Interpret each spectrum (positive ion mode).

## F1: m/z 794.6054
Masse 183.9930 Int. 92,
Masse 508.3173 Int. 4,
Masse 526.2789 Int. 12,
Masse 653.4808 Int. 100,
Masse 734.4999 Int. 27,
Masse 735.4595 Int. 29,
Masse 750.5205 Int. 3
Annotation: Likely formula C46H84NO7P ([M+H]+, ion C46H85NO7P+). Class: Glycerophospholipids. A better scan would help confirm this. RT 1300 s.
Fragment ions: 653.4808: C37H68NO6P+•; 183.9930: C7H5O4P+•

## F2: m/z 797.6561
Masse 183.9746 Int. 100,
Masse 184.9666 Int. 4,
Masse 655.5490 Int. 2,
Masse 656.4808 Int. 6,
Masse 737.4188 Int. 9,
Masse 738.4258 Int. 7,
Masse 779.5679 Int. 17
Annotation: Ion formula probably C46H90N2O6P+. A better scan would help confirm this. RT 1301 s.

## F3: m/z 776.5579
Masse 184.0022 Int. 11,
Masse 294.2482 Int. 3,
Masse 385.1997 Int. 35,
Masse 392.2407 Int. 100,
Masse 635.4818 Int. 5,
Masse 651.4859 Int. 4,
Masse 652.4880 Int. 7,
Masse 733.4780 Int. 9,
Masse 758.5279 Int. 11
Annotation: Ion formula probably C45H79NO7P+. RT 1301 s.

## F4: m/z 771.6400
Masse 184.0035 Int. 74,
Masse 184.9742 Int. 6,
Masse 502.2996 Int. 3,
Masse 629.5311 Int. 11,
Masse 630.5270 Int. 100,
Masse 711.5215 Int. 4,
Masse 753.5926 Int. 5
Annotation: Ion formula probably C44H88N2O6P+. A better scan would help confirm this. RT 1303 s.

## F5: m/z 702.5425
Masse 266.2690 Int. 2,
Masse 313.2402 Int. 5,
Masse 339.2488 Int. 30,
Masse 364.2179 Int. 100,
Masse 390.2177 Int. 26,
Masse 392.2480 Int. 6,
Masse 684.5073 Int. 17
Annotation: Composition C39H77NO7P+; not identified further. Class: Glycerophospholipids. A better scan would help confirm this. RT 1308 s.
Fragment ions: 684.5073: C39H73O7P+•

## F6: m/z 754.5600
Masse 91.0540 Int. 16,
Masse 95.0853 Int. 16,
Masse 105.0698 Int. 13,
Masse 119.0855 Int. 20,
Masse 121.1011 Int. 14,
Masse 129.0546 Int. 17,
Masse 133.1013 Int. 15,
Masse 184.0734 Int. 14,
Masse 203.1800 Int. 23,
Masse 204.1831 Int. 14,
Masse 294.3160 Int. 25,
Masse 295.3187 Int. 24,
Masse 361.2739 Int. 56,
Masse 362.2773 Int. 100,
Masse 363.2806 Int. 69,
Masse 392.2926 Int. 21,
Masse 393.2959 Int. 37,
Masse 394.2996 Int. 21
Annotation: Small ions: 133.1013 C10H13+, 129.0546 C6H9O3+, 121.1011 C9H13+, 119.0855 C9H11+, 105.0698 C8H9+, 95.0853 C7H11+, 91.0540 C7H7+. Formula: undetermined. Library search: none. RT 1314 s.

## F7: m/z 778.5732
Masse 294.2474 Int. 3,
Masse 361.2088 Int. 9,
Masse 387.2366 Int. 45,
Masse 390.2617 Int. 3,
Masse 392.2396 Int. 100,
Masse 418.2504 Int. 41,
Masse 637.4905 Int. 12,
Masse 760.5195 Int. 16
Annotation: Ion formula probably C45H81NO7P+. A better scan would help confirm this. RT 1316 s.

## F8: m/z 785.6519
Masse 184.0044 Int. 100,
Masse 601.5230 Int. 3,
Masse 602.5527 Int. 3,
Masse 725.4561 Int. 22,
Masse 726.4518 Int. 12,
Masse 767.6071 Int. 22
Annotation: Ion formula probably C45H90N2O6P+. A better scan would help confirm this. RT 1321 s.

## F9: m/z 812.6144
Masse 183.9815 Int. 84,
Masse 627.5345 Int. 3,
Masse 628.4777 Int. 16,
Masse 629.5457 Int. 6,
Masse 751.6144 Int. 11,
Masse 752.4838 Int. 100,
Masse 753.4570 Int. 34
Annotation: Ion formula probably C46H87NO8P+. A better scan would help confirm this. Much of the strong signal is not assigned to this ion. RT 1322 s.

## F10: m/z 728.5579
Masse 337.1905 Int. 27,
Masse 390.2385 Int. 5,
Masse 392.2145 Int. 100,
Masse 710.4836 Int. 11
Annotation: Ion formula probably C41H79NO7P+. RT 1326 s.

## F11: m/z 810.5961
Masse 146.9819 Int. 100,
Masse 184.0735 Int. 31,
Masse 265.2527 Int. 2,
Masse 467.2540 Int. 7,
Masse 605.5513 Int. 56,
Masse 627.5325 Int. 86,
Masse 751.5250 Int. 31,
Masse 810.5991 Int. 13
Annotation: Ion formula probably C44H86NNaO8P+. A better scan would help confirm this. RT 1328 s.
Fragment ions: 810.5991: C44H86NNaO8P+ (precursor); 751.5250: C41H77NaO8P+ (C3H9N lost); 605.5513: C39H73O4+; 467.2540: C23H41NaO6P+; 146.9819: C2H5NaO4P+

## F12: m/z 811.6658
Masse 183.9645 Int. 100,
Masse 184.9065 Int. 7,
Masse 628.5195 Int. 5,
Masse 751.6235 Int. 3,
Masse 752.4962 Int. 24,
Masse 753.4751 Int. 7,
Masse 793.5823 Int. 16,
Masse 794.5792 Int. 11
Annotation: Ion formula probably C47H92N2O6P+. This ion alone may not settle the call. Much of the strong signal is not assigned to this ion. RT 1331 s.

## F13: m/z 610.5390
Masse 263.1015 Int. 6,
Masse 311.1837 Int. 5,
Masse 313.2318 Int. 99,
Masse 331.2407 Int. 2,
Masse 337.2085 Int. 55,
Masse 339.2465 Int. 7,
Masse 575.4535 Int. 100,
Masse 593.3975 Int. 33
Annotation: Composition C37H72NO5+; not identified further. A better scan would help confirm this. Much of the strong signal is not assigned to this ion. RT 1342 s.

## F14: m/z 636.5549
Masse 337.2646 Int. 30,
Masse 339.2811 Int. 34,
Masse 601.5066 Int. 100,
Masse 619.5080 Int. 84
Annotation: Composition C39H74NO5+; not identified further. A better scan would help confirm this. Much of the strong signal is not assigned to this ion. RT 1346 s.

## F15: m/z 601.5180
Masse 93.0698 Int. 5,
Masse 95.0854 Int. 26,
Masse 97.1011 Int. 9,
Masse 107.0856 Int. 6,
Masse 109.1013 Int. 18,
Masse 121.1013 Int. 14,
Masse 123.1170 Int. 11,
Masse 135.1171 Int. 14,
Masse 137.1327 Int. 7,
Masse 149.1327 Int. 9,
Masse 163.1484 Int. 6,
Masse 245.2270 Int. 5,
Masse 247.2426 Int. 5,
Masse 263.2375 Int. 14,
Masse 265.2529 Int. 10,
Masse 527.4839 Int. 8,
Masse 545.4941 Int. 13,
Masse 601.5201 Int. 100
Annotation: Ion formula probably C39H69O4+. RT 1346 s.
Fragment ions: 601.5201: C39H69O4+ (precursor); 545.4941: C36H65O3+ (C3H4O lost); 527.4839: C36H63O2+ (C3H6O2 lost); 265.2529: C18H33O+; 263.2375: C18H31O+; 247.2426: C18H31+; 245.2270: C18H29+; 163.1484: C12H19+; 149.1327: C11H17+; 137.1327: C10H17+; 135.1171: C10H15+; 123.1170: C9H15+; 121.1013: C9H13+; 109.1013: C8H13+; 107.0856: C8H11+; 97.1011: C7H13+; 95.0854: C7H11+; 93.0698: C7H9+

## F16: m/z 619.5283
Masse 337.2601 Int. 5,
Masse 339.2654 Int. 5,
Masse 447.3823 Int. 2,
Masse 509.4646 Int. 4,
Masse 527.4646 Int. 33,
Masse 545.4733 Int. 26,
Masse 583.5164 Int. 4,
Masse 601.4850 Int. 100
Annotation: Composition C39H71O5+; not identified further. A better scan would help confirm this. Much of the strong signal is not assigned to this ion. RT 1352 s.

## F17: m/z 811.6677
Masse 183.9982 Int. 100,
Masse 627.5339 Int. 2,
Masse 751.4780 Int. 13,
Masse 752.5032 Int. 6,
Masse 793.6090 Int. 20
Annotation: Ion formula probably C47H92N2O6P+. A better scan would help confirm this. Much of the strong signal is not assigned to this ion. RT 1357 s.

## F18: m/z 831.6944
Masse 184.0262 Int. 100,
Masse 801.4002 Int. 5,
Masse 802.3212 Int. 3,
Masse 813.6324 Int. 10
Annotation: Ion formula probably C47H96N2O7P+. A better scan would help confirm this. RT 1357 s.

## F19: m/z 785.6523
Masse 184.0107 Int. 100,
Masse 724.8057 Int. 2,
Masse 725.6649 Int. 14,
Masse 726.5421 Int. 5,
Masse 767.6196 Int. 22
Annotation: Ion formula probably C45H90N2O6P+. RT 1359 s.

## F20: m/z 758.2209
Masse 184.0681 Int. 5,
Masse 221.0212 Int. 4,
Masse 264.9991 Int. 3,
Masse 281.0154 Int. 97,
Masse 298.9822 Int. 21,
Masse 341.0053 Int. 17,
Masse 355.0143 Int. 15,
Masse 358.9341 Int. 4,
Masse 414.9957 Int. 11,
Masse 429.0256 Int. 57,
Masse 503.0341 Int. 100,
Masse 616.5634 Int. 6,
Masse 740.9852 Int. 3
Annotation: Likely siloxane background ion. A better scan would help confirm this. RT 1360 s.

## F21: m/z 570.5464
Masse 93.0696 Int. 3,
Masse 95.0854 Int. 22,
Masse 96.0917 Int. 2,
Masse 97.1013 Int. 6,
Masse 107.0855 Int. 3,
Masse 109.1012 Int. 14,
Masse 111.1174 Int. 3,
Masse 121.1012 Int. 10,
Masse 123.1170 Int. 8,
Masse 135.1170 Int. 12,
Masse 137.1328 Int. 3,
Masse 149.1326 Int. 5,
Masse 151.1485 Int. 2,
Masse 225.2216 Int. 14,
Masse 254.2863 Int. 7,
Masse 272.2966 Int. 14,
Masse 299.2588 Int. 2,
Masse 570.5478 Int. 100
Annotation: Ion formula probably C35H72NO4+. A better scan would help confirm this. RT 1360 s.
Fragment ions: 570.5478: C35H72NO4+ (precursor); 299.2588: C18H35O3+; 225.2216: C15H29O+; 151.1485: C11H19+; 149.1326: C11H17+; 137.1328: C10H17+; 135.1170: C10H15+; 123.1170: C9H15+; 121.1012: C9H13+; 111.1174: C8H15+; 109.1012: C8H13+; 107.0855: C8H11+; 97.1013: C7H13+; 95.0854: C7H11+; 93.0696: C7H9+

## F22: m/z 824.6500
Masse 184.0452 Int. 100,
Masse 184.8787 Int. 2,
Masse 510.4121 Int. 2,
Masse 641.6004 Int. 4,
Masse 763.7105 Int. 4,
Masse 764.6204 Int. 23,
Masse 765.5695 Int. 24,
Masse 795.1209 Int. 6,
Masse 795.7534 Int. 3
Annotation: Ion formula probably C48H91NO7P+. A better scan would help confirm this. RT 1361 s.

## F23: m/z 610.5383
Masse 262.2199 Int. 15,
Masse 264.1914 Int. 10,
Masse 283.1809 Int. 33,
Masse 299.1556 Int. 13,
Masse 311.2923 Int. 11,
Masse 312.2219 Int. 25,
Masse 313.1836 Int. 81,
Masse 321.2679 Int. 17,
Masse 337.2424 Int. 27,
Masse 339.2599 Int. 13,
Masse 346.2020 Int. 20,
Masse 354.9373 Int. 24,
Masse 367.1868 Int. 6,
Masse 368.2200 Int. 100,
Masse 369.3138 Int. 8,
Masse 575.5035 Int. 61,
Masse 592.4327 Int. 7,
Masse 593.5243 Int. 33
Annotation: Ion formula probably C37H72NO5+. RT 1364 s.

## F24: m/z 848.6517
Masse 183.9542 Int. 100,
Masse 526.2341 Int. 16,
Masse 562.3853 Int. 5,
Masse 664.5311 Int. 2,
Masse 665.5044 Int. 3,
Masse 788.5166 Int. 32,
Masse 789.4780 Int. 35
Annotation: Ion formula probably C50H91NO7P+. A better scan would help confirm this. RT 1368 s.

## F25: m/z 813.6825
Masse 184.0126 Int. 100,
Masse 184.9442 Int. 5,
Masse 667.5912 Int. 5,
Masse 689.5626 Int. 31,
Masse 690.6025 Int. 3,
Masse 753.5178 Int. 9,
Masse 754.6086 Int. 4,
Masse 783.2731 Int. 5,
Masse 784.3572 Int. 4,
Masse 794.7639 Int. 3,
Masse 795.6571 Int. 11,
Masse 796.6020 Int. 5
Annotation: Likely the lipid SM 42:2;O2 (C47H93N2O6P, [M+H]+). A better scan would help confirm this. RT 1377 s.
Fragment ions: 754.6086: C44H85NO6P+ (C3H9N lost); 689.5626: C38H78N2O6P+ (C9H16 lost)

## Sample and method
MS platform: LTQ Velos ETD
Study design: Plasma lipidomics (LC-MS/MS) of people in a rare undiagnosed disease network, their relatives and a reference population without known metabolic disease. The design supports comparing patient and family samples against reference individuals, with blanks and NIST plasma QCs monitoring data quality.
Method: LC-MS/MS lipidomics positive mode
Run type: pooled QC
Study: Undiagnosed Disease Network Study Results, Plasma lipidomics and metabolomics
